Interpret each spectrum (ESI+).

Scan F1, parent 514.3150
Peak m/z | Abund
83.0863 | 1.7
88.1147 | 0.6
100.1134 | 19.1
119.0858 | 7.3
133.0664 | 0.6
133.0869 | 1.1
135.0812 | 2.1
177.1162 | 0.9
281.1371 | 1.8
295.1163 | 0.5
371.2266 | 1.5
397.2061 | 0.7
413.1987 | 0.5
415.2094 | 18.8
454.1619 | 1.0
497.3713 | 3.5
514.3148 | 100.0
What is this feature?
Tentative formulas, best first: C30H44NO6+ (78% of fragment height). Fragments with one fitting formula: 119.0858 C9H11+, 100.1134 C6H14N+, 83.0863 C6H11+. Retention time: 0.9 min.

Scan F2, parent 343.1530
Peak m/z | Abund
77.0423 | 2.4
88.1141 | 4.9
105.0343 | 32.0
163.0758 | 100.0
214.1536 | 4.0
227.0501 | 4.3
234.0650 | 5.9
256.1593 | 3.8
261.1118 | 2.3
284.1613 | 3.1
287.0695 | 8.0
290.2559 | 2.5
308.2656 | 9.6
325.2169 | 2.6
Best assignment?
Tentative composition C20H23O5+. This ion alone may not settle the call. Retention time: 0.9 min.
Fragment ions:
163.0758: C10H11O2+
105.0343: C7H5O+

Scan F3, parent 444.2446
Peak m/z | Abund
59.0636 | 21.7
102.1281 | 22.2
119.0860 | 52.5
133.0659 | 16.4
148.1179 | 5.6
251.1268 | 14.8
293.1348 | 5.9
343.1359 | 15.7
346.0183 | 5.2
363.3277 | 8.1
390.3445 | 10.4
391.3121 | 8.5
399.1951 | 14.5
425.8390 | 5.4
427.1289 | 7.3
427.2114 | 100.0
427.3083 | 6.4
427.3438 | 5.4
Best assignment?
Fragments with one fitting formula: 119.0860 C9H11+, 102.1281 C6H16N+. Retention time: 0.9 min.

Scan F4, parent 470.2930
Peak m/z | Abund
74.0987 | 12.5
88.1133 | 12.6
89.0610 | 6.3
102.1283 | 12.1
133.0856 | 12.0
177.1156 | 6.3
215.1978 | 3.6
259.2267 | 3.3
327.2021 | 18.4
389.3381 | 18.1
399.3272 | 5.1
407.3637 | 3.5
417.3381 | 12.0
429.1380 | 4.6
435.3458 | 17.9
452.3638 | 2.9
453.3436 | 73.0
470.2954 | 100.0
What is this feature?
Fragments with one fitting formula: 102.1283 C6H16N+, 89.0610 C4H9O2+, 88.1133 C5H14N+. Retention time: 0.9 min.

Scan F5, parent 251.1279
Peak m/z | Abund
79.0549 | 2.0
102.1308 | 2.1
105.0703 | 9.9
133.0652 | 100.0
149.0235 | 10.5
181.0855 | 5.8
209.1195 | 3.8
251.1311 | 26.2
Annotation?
Ion C14H19O4+, likely [M+H]+ of C14H18O4; structure open. Likely class: Benzene and substituted derivatives. Retention time: 1.0 min.
Fragment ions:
181.0855: C10H13O3+ loss of C4H6O
149.0235: C8H5O3+
133.0652: C9H9O+
105.0703: C8H9+

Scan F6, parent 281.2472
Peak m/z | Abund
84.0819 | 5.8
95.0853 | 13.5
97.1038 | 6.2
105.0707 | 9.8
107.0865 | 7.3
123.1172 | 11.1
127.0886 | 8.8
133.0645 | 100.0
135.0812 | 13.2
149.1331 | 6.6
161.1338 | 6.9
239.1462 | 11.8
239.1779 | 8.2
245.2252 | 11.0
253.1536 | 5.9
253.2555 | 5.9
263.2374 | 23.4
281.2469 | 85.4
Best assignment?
Ion formula C18H33O2+; adduct and structure open. Retention time: 1.0 min.

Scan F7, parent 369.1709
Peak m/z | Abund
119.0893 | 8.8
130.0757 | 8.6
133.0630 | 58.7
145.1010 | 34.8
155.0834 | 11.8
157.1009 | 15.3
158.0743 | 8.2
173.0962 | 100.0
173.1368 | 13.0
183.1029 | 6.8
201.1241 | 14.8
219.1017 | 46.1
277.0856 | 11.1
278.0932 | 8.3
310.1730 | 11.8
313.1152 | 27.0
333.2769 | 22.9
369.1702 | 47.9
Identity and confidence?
Fragments with one fitting formula: 145.1010 C11H13+. Retention time: 1.0 min.

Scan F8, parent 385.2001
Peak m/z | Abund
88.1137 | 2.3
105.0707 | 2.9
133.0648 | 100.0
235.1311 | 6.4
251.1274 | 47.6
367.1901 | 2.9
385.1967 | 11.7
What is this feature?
Ion C23H29O5+, likely [M+H]+ of C23H28O5; structure open. Retention time: 1.0 min.
Fragment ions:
385.1967: precursor
251.1274: C14H19O4+
133.0648: C9H9O+

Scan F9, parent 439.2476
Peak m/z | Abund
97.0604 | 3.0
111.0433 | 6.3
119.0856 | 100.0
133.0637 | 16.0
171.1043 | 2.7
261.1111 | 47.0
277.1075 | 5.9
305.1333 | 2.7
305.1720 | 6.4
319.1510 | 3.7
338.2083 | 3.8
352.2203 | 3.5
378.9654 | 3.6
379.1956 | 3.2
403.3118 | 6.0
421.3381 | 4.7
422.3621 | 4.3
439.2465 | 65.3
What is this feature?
Tentative composition C27H35O5+. Retention time: 1.0 min.
Fragment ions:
439.2465: precursor
277.1075: C15H17O5+
261.1111: C15H17O4+
133.0637: C9H9O+
119.0856: C9H11+
111.0433: C6H7O2+

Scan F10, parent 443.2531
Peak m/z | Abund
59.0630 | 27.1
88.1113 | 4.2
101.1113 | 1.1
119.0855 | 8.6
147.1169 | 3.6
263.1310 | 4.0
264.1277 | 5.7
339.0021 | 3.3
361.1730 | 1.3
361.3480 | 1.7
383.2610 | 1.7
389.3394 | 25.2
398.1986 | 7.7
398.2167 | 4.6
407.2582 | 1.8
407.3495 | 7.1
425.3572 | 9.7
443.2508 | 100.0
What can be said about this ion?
Fragments with one fitting formula: 147.1169 C11H15+, 119.0855 C9H11+, 88.1113 C5H14N+. Retention time: 1.0 min.

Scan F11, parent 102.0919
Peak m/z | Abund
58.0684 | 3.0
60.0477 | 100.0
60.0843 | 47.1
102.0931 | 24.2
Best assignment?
Tentative composition C5H12NO+. Retention time: 1.0 min.

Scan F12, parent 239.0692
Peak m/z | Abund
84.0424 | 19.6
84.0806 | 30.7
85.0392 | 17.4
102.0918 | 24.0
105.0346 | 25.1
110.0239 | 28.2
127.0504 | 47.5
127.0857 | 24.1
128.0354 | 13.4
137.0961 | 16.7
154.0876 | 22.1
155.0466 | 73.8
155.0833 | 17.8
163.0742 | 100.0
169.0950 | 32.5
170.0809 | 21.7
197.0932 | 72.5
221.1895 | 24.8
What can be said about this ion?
Fragments with one fitting formula: 85.0392 C3H5N2O+, 84.0806 C5H10N+. Retention time: 1.0 min.

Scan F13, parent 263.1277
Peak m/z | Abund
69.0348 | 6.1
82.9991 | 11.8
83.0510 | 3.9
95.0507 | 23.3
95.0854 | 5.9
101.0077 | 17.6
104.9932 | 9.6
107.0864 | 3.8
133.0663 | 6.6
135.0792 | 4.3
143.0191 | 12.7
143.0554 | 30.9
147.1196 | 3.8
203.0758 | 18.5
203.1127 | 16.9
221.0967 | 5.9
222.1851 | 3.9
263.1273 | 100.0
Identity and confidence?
Ion formula C15H19O4+; adduct and structure open. This scan alone may not settle the call. Retention time: 1.0 min.

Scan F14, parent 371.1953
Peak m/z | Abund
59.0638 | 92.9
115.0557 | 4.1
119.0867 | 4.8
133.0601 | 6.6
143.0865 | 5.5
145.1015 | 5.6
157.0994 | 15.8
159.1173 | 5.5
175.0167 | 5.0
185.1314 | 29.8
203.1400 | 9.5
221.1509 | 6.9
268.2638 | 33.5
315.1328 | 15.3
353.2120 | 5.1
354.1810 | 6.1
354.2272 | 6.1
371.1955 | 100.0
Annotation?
Tentative composition C21H27N2O4+. This scan alone may not settle the call. Retention time: 1.0 min.

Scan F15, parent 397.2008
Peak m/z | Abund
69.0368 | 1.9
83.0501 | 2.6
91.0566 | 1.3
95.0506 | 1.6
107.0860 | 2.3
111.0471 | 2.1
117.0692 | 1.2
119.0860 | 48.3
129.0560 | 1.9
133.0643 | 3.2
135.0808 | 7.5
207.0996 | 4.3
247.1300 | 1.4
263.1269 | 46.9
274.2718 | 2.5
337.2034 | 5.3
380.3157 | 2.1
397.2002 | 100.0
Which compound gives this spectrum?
Ion formula C24H29O5+; adduct and structure open. Retention time: 1.0 min.
Fragment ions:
397.2002: precursor
263.1269: C15H19O4+
135.0808: C9H11O+
133.0643: C9H9O+
119.0860: C9H11+
107.0860: C8H11+
83.0501: C5H7O+
Chance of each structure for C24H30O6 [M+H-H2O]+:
Dimethyldibenzylidene sorbitol, Cc1ccc(C2OC3COC(c4ccc(C)c(C)c4)OC3C(C(O)CO)O2)cc1C 21%
Cc1ccc(C)c(C2OC3COC(c4cc(C)ccc4C)OC3C(C(O)CO)O2)c1 4%
something else 75%

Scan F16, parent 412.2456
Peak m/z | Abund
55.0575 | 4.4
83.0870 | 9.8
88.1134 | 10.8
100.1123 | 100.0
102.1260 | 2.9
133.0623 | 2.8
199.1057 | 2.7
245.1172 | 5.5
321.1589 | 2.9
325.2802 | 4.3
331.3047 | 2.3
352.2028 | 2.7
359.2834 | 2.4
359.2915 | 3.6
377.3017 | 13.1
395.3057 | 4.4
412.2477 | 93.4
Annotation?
Fragments with one fitting formula: 100.1123 C6H14N+, 88.1134 C5H14N+. Retention time: 1.0 min.

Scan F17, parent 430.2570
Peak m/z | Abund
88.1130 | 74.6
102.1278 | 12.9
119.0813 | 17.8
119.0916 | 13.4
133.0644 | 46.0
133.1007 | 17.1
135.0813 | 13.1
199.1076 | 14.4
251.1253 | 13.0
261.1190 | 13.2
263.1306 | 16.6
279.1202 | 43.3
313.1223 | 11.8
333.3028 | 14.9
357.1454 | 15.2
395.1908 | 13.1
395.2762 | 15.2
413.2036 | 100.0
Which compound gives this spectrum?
Fragments with one fitting formula: 135.0813 C9H11O+, 102.1278 C6H16N+, 88.1130 C5H14N+. Retention time: 1.0 min.

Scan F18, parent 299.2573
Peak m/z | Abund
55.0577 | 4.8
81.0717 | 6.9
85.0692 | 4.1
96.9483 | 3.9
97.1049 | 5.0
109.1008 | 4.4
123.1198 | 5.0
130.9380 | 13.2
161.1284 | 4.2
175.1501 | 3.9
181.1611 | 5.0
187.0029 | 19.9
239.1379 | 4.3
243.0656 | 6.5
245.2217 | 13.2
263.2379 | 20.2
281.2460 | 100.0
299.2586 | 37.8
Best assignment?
Ion C18H35O3+, likely [M+H]+ of C18H34O3; structure open. This scan alone may not settle the call. Retention time: 1.0 min.
Fragment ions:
299.2586: precursor
281.2460: C18H33O2+ loss of H2O
263.2379: C18H31O+ loss of 2 H2O
109.1008: C8H13+
Chance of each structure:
10-Oxooctadecanoic acid, CCCCCCCCC(=O)CCCCCCCCC(=O)O as [M+H]+ 20%
8-[3-(2-hydroxyoctyl)oxiran-2-yl]octanal, CCCCCCC(O)CC1OC1CCCCCCCC=O as [M+H]+ 11%
9-Oxooctadecanoic acid, CCCCCCCCCC(=O)CCCCCCCC(=O)O as [M+H]+ 5%
12-Oxooctadecanoic acid, CCCCCCC(=O)CCCCCCCCCCC(=O)O as [M+H]+ 5%
9,10-Dihydroxystearic acid, CCCCCCCCC(O)C(O)CCCCCCCC(=O)O as [M+H-H2O]+ 4%
something else 55%

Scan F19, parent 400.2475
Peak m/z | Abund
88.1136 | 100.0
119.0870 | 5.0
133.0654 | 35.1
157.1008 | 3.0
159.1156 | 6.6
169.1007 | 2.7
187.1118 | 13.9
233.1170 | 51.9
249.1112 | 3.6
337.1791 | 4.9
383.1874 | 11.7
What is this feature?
Tentative composition C22H35NNaO4+. This ion alone may not settle the call. Retention time: 1.1 min.

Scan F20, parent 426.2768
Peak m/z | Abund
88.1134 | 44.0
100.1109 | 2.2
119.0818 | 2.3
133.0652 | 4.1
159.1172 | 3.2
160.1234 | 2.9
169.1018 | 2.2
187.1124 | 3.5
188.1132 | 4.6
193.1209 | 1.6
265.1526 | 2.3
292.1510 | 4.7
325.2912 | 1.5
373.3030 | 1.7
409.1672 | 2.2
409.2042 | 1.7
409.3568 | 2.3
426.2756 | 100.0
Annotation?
Fragments with one fitting formula: 169.1018 C13H13+, 159.1172 C12H15+, 88.1134 C5H14N+. Retention time: 1.1 min.

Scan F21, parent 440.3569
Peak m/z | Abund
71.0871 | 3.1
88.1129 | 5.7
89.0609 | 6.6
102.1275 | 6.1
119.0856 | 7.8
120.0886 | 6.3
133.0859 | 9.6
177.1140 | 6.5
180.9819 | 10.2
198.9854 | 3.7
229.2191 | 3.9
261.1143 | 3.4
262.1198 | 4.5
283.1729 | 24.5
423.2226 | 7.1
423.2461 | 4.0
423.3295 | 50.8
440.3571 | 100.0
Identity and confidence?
[M+NH4]+ of C22H46O7; a weak lead is CCCCCCCCCCOCCOCCOCCOCCOCCOCCO or something close to it. Likely class: Organooxygen compounds. This scan alone may not settle the call. Retention time: 1.1 min.
Fragment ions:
440.3571: precursor
423.3295: C22H47O7+ loss of NH3
133.0859: C6H13O3+
119.0856: C9H11+
89.0609: C4H9O2+
Chance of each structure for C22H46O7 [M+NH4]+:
CCCCCCCCCCOCCOCCOCCOCCOCCOCCO 51%
CC(C)CCCCCCCOCCOCCOCCOCCOCCOCCO 4%
CCCCCC(CCC)COCCOCCOCCOCCOCCOCCO 3%
something else 42%

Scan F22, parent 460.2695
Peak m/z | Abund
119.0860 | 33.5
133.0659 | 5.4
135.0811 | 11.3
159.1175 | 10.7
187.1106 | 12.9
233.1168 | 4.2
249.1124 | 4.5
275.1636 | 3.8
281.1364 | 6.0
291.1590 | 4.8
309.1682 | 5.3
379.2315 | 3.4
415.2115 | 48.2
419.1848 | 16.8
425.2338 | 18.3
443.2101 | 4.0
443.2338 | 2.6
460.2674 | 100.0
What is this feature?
Tentative composition C26H38NO6+. This scan alone may not settle the call. Retention time: 1.1 min.
Fragment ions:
460.2674: precursor
425.2338: C26H33O5+ loss of H2O + NH3
415.2115: C24H31O6+ loss of C2H7N
309.1682: C17H25O5+
291.1590: C17H23O4+
281.1364: C15H21O5+
275.1636: C17H23O3+
249.1124: C14H17O4+
233.1168: C14H17O3+
187.1106: C13H15O+
159.1175: C12H15+
135.0811: C9H11O+
133.0659: C9H9O+
119.0860: C9H11+

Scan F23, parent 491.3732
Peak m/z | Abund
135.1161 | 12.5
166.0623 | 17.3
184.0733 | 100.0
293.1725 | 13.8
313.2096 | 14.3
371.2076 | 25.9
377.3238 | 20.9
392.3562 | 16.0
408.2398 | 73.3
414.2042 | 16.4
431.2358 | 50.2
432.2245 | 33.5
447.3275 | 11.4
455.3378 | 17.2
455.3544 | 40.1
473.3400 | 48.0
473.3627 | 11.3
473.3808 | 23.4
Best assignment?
Precursor loses H2O to 473.3627, 2 H2O to 455.3544. Retention time: 1.1 min.

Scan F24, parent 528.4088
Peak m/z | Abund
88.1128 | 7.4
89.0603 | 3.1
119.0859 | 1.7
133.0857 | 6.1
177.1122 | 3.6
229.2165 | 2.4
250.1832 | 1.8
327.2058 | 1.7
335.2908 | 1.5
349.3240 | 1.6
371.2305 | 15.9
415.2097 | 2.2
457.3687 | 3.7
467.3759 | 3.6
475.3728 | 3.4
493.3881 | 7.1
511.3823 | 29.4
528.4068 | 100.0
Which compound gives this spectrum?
Tentative composition C26H58NO9+. Retention time: 1.1 min.
Fragment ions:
528.4068: precursor
511.3823: C26H55O9+ loss of NH3
371.2305: C16H35O9+
229.2165: C14H29O2+
177.1122: C8H17O4+
133.0857: C6H13O3+
119.0859: C9H11+
89.0603: C4H9O2+

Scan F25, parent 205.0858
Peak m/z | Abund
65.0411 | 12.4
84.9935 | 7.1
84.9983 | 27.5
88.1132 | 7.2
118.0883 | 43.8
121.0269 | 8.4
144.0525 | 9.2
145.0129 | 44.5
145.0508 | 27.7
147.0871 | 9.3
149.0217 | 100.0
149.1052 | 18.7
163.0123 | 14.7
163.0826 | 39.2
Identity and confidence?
Ion formula C12H13O3+; adduct and structure open. Much of the strong signal is not assigned to this ion. Retention time: 1.1 min.

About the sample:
Species: Homo sapiens
Clinical group: healthy control
Treatment: rest
Method: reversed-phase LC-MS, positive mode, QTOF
Material: plasma
Dataset: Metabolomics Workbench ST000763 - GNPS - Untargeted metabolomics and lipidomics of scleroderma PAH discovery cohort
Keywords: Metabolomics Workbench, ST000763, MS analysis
